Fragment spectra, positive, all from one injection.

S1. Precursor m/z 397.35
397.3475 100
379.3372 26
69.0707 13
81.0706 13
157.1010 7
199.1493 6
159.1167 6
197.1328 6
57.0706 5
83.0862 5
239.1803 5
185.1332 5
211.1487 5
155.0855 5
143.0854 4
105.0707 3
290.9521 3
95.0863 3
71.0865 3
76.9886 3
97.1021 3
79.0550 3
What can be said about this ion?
By mass alone: 159.1167 C12H15+, 155.0855 C12H11+, 143.0854 C11H11+, 83.0862 C6H11+. It comes off at 6.4 min.

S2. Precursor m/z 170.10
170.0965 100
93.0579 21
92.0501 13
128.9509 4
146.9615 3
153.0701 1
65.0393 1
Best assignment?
Not annotated. It comes off at 6.4 min.

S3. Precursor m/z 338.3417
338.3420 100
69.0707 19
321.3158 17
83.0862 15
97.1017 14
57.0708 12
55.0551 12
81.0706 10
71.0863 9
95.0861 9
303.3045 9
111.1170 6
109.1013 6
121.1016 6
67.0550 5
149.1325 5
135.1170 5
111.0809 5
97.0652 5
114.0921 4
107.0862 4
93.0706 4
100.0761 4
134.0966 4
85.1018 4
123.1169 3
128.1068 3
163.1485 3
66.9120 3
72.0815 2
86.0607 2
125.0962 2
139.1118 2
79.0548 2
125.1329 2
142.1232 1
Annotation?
By mass alone: 142.1232 C8H16NO+, 139.1118 C9H15O+, 135.1170 C10H15+, 134.0966 C9H12N+, 128.1068 C7H14NO+, 125.1329 C9H17+, 125.0962 C8H13O+, 123.1169 C9H15+, 121.1016 C9H13+, 111.1170 C8H15+, 111.0809 C7H11O+, 109.1013 C8H13+, 107.0862 C8H11+, 100.0761 C5H10NO+, 97.1017 C7H13+, 97.0652 C6H9O+, 95.0861 C7H11+, 85.1018 C6H13+, 79.0548 C6H7+. It comes off at 6.5 min.

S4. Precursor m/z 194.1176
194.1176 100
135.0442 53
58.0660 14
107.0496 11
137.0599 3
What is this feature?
By mass alone: 137.0599 C8H9O2+, 107.0496 C7H7O+. It comes off at 6.5 min.

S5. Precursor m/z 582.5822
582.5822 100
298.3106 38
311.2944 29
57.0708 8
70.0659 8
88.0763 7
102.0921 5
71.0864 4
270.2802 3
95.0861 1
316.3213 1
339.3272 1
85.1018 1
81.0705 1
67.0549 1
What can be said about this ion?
By mass alone: 88.0763 C4H10NO+. It comes off at 6.5 min.

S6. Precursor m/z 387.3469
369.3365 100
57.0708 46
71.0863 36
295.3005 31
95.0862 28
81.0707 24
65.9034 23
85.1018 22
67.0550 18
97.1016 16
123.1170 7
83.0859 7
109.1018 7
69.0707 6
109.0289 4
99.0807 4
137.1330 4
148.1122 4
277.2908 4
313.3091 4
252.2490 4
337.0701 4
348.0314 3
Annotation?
By mass alone: 123.1170 C9H15+, 109.1018 C8H13+, 97.1016 C7H13+, 95.0862 C7H11+, 85.1018 C6H13+, 83.0859 C6H11+. It comes off at 6.5 min.

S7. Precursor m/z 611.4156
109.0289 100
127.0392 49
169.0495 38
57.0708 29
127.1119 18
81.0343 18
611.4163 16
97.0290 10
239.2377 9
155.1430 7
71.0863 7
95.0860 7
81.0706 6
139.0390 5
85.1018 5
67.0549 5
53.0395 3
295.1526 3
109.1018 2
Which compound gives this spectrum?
By mass alone: 155.1430 C10H19O+, 127.1119 C8H15O+, 127.0392 C6H7O3+, 109.0289 C6H5O2+, 97.0290 C5H5O2+, 95.0860 C7H11+. It comes off at 6.7 min.

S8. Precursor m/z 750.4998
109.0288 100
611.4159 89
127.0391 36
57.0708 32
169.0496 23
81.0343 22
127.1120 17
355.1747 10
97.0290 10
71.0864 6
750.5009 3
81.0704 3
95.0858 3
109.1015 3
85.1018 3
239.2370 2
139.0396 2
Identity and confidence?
By mass alone: 169.0496 C8H9O4+, 127.1120 C8H15O+, 127.0391 C6H7O3+, 109.0288 C6H5O2+, 97.0290 C5H5O2+. It comes off at 6.7 min.

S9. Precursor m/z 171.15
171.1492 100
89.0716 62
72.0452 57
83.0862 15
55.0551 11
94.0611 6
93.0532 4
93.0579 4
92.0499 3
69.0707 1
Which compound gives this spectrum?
By mass alone: 89.0716 C3H9N2O+, 83.0862 C6H11+. It comes off at 6.8 min.

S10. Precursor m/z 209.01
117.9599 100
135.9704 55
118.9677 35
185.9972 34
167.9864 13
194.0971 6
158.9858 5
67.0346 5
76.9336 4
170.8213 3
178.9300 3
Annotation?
Likely inorganic or metal-containing ion. Confidence 0.80. It comes off at 6.8 min.

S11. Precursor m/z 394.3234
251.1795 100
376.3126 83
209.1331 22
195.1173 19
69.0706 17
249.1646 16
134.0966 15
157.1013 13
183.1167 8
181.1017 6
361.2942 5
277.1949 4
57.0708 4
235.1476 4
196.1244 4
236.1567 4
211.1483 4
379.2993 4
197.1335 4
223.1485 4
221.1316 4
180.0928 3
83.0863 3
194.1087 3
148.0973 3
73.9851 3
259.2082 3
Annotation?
By mass alone: 157.1013 C12H13+, 134.0966 C9H12N+. It comes off at 6.8 min.

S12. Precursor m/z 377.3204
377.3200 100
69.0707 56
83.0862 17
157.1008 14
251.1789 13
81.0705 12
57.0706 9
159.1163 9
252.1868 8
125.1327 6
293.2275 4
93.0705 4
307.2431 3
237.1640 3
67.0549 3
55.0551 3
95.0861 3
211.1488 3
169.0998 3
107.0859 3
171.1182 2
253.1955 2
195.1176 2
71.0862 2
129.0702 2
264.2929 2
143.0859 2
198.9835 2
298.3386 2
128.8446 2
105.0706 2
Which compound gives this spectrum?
By mass alone: 125.1327 C9H17+, 95.0861 C7H11+, 93.0705 C7H9+, 81.0705 C6H9+. It comes off at 6.8 min.

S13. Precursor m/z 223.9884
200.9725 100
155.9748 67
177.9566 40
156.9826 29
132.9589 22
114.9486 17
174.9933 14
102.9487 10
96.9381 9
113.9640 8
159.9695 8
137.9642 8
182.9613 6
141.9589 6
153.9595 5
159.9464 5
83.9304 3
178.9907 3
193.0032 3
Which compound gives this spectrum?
Likely inorganic or metal-containing ion. Confidence 0.80. It comes off at 6.8 min.

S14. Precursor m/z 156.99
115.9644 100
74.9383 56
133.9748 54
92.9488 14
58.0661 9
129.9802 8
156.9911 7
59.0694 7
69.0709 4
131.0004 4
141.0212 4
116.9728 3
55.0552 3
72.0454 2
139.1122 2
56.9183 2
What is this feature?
Likely inorganic or metal-containing ion. Confidence 0.80. It comes off at 6.9 min.

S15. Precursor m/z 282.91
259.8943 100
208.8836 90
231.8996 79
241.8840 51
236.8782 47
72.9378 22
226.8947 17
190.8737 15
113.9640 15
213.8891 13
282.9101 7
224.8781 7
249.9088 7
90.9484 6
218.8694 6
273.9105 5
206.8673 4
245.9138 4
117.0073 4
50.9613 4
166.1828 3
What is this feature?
Likely inorganic or metal-containing ion. Confidence 0.80. It comes off at 6.9 min.

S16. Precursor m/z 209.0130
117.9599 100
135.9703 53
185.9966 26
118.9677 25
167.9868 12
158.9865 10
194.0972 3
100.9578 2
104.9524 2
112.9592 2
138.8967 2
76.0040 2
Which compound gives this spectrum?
Likely inorganic or metal-containing ion. Confidence 0.80. It comes off at 6.9 min.

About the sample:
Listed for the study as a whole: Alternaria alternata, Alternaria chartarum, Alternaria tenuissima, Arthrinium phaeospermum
MS platform: Q Exactive Plus
Preparation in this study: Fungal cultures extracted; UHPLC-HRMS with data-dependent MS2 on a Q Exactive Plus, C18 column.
Method: UHPLC-HRMS ddMS2 C18 Q Exactive Plus
Study: environmental fungi dataset 01
